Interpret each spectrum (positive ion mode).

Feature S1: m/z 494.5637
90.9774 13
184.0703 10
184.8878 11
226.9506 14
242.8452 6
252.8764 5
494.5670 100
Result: Likely inorganic or metal-containing ion. Estimated probability 0.80. Eluted at 8.9 min.

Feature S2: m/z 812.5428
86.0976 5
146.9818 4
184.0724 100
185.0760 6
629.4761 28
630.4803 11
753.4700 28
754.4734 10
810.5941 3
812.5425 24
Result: Best ion formula, uncertain: C42H80NNaO10P+. Estimated probability 0.62. Eluted at 8.5 min.
Fragment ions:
753.4700: C39H71NaO10P+
812.5425: C42H80NNaO10P+ (precursor)

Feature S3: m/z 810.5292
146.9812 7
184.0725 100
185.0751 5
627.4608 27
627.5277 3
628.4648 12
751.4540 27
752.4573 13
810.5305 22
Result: C44H77NO10P+; most likely C44H76NO10P as [M+H]+. No structure assigned. This scan alone may not settle the call. Estimated probability 0.83. Eluted at 8.7 min.
Structure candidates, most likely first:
CCCCCCCCCCCCCCCC(=O)OCC(COP(=O)([O-])OCC[N+](C)(C)C)OC(=O)CCCC=CCC1C=CC(=O)C1=CC1OC1CCCCC as [M+H]+ 0.03
CCCCCC=CC=CC(=O)CCCCCCCC(=O)OC(COC(=O)CCCCCCCCc1oc(CCC)c(C)c1C)COP(=O)(O)OCC[N+](C)(C)C as [M+H]+ 0.03
CCC=CCC(O)C=CC=CCCCCCCCC(=O)OC(COC(=O)CCCCCCCCc1oc(CCC)c(C)c1C)COP(=O)(O)OCC[N+](C)(C)C as [M+H]+ 0.03
CCC=CCC(O)C=CC=CCCCCCCCC(=O)OCC(COP(=O)(O)OCC[N+](C)(C)C)OC(=O)CCCCCCCCc1oc(CCC)c(C)c1C as [M+H]+ 0.03
none of these 0.88
Fragment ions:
184.0725: C5H15NO4P+
751.4540: C41H68O10P+
810.5305: C44H77NO10P+ (precursor)

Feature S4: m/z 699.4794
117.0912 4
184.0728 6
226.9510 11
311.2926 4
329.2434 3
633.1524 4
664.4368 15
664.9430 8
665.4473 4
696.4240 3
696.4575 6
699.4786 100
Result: Best ion formula, uncertain: C38H69NO8P+. What was isolated is the M+1 isotope of that ion. Eluted at 9.0 min.

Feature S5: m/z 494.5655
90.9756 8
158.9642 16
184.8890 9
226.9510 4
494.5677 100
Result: Likely inorganic or metal-containing ion. Estimated probability 0.80. Eluted at 9.1 min.

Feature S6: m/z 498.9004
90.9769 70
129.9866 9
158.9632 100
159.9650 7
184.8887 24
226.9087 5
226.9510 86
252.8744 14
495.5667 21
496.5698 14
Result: Likely salt cluster ion: C7H3O10F6Na6+. Estimated probability 0.96. Eluted at 9.9 min.

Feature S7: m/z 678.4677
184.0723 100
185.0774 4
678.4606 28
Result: Likely the lipid PC 27:1;O (C35H68NO9P, [M+H]+). Estimated probability 0.71. Eluted at 8.1 min.
Fragment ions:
184.0723: C5H15NO4P+

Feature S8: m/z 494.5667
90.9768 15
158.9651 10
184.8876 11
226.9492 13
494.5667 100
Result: Likely inorganic or metal-containing ion. Estimated probability 0.80. Eluted at 9.4 min.

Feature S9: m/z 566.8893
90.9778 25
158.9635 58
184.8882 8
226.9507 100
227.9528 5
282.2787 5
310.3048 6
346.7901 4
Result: Likely inorganic or metal-containing ion. Estimated probability 0.80. Eluted at 9.5 min.

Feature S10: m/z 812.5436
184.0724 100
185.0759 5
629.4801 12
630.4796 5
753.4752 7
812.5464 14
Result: C44H79NO10P+; most likely C44H78NO10P as [M+H]+. No structure assigned. This scan alone may not settle the call. Estimated probability 0.73. Eluted at 8.4 min.
Fragment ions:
184.0724: C5H15NO4P+
812.5464: C44H79NO10P+ (precursor)

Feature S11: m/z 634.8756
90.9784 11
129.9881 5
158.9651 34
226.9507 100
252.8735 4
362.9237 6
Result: Likely inorganic or metal-containing ion. Estimated probability 0.80. Eluted at 9.6 min.

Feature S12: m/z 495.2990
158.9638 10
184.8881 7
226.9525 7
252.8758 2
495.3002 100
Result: The ion is C29H45NaO3P+. This ion alone may not settle the call. Eluted at 9.2 min.

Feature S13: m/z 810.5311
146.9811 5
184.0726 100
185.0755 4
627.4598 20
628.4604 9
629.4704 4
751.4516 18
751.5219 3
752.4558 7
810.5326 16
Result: Tentatively CCCCCC(=O)C=CC=CCCCCCCCC(=O)OCC(COP(=O)(O)OCC[N+](C)(C)C)OC(=O)CCCCCCCCc1oc(CCC)c(C)c1C or a related isomer (C44H76NO10P, [M+H]+). Class: Glycerophospholipids. This scan alone may not settle the call. Estimated probability 0.51. Eluted at 8.7 min.
Fragment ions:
184.0726: C5H15NO4P+
751.4516: C41H68O10P+
810.5326: C44H77NO10P+ (precursor)

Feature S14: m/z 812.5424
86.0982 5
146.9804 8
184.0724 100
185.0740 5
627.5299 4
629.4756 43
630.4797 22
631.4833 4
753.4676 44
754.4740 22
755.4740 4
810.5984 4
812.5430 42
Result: Best ion formula, uncertain: C42H80NNaO10P+. Estimated probability 0.62. Eluted at 8.5 min.
Fragment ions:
627.5299: C39H72NaO4+
753.4676: C39H71NaO10P+
754.4740: C39H72NaO10P+•
812.5430: C42H80NNaO10P+ (precursor)

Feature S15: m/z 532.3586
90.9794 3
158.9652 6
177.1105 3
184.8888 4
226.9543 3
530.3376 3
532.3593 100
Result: Best ion formula, uncertain: C29H51NNaO6+. This scan alone may not settle the call. Eluted at 9.1 min.

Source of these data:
Sample origin: Mus musculus
Mass spectrometer: impact
Preparation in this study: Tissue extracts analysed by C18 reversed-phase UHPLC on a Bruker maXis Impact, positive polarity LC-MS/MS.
Treatment: GBS colonization
Material: cervix
Method: C18 RP-UHPLC positive maXis Impact
